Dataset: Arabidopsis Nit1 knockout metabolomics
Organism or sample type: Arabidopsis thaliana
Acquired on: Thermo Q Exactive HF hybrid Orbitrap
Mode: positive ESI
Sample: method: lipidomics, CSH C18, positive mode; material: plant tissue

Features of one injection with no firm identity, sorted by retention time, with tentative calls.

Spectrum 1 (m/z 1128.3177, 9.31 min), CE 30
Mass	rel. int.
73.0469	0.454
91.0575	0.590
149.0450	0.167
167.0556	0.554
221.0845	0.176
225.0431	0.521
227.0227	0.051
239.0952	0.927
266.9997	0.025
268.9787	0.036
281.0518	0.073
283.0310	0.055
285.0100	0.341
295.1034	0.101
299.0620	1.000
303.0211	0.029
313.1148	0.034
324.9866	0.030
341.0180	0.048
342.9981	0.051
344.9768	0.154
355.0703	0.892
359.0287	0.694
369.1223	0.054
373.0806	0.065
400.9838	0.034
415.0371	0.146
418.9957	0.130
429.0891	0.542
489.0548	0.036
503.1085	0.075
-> Likely siloxane background ion. Confidence 0.95.

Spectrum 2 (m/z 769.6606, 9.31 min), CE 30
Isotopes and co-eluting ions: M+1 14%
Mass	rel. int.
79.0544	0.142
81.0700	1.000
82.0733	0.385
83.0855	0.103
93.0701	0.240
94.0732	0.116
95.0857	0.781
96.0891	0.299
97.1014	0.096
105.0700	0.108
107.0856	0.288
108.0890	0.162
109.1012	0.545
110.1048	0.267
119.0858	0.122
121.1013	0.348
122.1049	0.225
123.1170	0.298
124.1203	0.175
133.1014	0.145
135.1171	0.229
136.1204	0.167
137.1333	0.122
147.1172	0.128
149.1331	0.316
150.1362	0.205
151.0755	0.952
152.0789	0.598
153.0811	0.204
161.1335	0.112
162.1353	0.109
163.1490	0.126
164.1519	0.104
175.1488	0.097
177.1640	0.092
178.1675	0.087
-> Fragments with one fitting formula: 151.0755 C9H11O2+, 149.1331 C11H17+, 147.1172 C11H15+, 135.1171 C10H15+, 133.1014 C10H13+, 123.1170 C9H15+, 121.1013 C9H13+, 119.0858 C9H11+, 109.1012 C8H13+, 107.0856 C8H11+, 105.0700 C8H9+, 97.1014 C7H13+, 95.0857 C7H11+, 93.0701 C7H9+, 83.0855 C6H11+, 81.0700 C6H9+, 79.0544 C6H7+.

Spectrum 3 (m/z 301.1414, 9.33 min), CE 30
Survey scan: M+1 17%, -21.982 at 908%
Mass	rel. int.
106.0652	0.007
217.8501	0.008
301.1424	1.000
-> Composition C16H22NaO4+; not identified further. Another ion of the same compound would help confirm this.

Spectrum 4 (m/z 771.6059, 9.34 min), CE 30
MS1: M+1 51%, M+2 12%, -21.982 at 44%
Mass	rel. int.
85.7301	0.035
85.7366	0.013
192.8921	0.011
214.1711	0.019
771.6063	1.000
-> Tentative composition C53H80NaO2+. Another ion of the same compound would help confirm this.

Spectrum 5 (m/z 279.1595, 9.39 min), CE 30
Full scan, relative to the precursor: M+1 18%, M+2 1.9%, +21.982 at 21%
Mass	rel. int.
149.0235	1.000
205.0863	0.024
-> [M+H]+ of C16H22O4; a weak lead is Dibutyl phthalate, CCCCOC(=O)c1ccccc1C(=O)OCCCC or something close to it. Confidence 0.61.
Peak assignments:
  149.0235 = C8H5O3+
Candidates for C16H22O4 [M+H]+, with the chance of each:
  Dibutyl phthalate, CCCCOC(=O)c1ccccc1C(=O)OCCCC: 0.48
  Diisobutyl phthalate, CC(C)COC(=O)c1ccccc1C(=O)OCC(C)C: 0.07
  Octyl hydrogen phthalate, CCCCCCCCOC(=O)c1ccccc1C(=O)O: 0.05
  something else: 0.40

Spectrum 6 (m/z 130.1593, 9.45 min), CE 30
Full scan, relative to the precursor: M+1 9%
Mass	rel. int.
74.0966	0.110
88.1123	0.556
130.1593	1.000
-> Composition C8H20N+; not identified further. Class: Organonitrogen compounds. Confidence 1.00.
Peak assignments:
  130.1593 = C8H20N+ precursor
  88.1123 = C5H14N+ (C3H6 lost)
  74.0966 = C4H12N+ (C4H8 lost)

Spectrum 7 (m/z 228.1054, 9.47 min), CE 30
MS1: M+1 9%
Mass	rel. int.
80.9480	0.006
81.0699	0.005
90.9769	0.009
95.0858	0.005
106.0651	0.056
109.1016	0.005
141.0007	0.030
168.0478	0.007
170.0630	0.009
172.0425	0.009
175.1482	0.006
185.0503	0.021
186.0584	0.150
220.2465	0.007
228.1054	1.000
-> Precursor loses C3H6 to 186.0584. Formula candidates: C11H18NO2S+, score 0.83. The first would be C11H17NO2S as [M+H]+. Assuming C11H18NO2S+: assigned ions: 186.0584 C8H12NO2S+, 172.0425 C7H10NO2S+, 170.0630 C8H12NOS+, 168.0478 C8H10NOS+, 141.0007 C6H5O2S+, 106.0651 C7H8N+.

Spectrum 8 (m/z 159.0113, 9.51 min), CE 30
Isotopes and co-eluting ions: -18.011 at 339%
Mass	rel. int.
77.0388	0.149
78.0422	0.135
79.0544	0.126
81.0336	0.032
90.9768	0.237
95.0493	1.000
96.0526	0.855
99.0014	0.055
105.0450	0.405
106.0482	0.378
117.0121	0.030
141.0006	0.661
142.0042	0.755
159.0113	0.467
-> Benzenesulfonic acid, O=S(=O)(O)c1ccccc1; C6H6O3S, [M+H]+. No standard was run. Much of the strong signal is not assigned to this ion.

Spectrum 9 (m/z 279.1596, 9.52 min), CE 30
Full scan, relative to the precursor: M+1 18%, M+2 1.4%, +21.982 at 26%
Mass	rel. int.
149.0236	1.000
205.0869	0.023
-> [M+H]+ of C16H22O4; a weak lead is Dibutyl phthalate, CCCCOC(=O)c1ccccc1C(=O)OCCCC or something close to it. Class: Benzene and substituted derivatives. Confidence 0.64.
Peak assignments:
  149.0236 = C8H5O3+
Candidates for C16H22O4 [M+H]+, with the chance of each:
  Dibutyl phthalate, CCCCOC(=O)c1ccccc1C(=O)OCCCC: 0.48
  Diisobutyl phthalate, CC(C)COC(=O)c1ccccc1C(=O)OCC(C)C: 0.08
  Octyl hydrogen phthalate, CCCCCCCCOC(=O)c1ccccc1C(=O)O: 0.05
  MEHP, CCCCC(CC)COC(=O)c1ccccc1C(=O)O: 0.04
  something else: 0.35

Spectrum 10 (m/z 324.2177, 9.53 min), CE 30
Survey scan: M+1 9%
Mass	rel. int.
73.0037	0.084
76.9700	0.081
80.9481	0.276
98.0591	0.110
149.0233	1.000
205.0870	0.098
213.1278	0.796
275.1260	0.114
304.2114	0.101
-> Composition C18H30NO4+; not identified further. A better scan would help confirm this. Confidence 0.97.
Peak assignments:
  213.1278 = C15H17O+
  149.0233 = C8H5O3+

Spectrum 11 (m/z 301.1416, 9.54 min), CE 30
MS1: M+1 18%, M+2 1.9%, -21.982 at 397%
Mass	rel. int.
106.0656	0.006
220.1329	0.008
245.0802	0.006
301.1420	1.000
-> Composition C16H22NaO4+; not identified further. A better scan would help confirm this.

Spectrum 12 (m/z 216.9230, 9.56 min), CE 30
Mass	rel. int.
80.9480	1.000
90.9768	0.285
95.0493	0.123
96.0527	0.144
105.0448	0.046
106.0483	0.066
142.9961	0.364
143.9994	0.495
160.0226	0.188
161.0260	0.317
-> Probably not a sample metabolite as such: salt cluster ion, C2O2ClF3Na3+. Confidence 0.97. The spectrum may be mixed.

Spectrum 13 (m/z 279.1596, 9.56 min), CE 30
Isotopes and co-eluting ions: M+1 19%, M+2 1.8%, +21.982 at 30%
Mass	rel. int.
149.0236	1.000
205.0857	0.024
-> [M+H]+ of C16H22O4; a weak lead is Dibutyl phthalate, CCCCOC(=O)c1ccccc1C(=O)OCCCC or something close to it. Confidence 0.64.
Peak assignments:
  149.0236 = C8H5O3+
Candidates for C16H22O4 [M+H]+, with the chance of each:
  Dibutyl phthalate, CCCCOC(=O)c1ccccc1C(=O)OCCCC: 0.48
  Diisobutyl phthalate, CC(C)COC(=O)c1ccccc1C(=O)OCC(C)C: 0.08
  Octyl hydrogen phthalate, CCCCCCCCOC(=O)c1ccccc1C(=O)O: 0.05
  MEHP, CCCCC(CC)COC(=O)c1ccccc1C(=O)O: 0.04
  something else: 0.35

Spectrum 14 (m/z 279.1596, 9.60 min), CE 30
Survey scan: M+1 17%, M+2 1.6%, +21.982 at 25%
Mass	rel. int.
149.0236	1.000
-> [M+H]+ of C16H22O4; a weak lead is Dibutyl phthalate, CCCCOC(=O)c1ccccc1C(=O)OCCCC or something close to it. Class: Benzene and substituted derivatives. Confidence 0.64.
Peak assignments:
  149.0236 = C8H5O3+
Candidates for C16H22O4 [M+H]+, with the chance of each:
  Dibutyl phthalate, CCCCOC(=O)c1ccccc1C(=O)OCCCC: 0.48
  Diisobutyl phthalate, CC(C)COC(=O)c1ccccc1C(=O)OCC(C)C: 0.07
  Octyl hydrogen phthalate, CCCCCCCCOC(=O)c1ccccc1C(=O)O: 0.05
  MEHP, CCCCC(CC)COC(=O)c1ccccc1C(=O)O: 0.04
  something else: 0.36

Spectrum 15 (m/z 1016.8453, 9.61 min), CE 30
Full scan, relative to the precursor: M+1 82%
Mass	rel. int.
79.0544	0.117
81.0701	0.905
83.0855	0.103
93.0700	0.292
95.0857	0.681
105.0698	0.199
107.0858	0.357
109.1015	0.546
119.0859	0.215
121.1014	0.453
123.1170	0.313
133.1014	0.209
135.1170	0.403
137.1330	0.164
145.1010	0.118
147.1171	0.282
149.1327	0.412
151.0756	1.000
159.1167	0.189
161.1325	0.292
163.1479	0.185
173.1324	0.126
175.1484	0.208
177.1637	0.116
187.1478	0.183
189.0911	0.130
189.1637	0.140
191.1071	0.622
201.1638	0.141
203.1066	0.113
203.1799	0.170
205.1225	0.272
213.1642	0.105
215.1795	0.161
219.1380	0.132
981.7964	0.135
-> Fragments with one fitting formula: 173.1324 C13H17+, 163.1479 C12H19+, 161.1325 C12H17+, 159.1167 C12H15+, 151.0756 C9H11O2+, 149.1327 C11H17+, 147.1171 C11H15+, 145.1010 C11H13+, 137.1330 C10H17+, 135.1170 C10H15+, 133.1014 C10H13+, 123.1170 C9H15+, 121.1014 C9H13+, 119.0859 C9H11+, 109.1015 C8H13+, 107.0858 C8H11+, 105.0698 C8H9+, 95.0857 C7H11+, 93.0700 C7H9+, 83.0855 C6H11+, 81.0701 C6H9+, 79.0544 C6H7+.
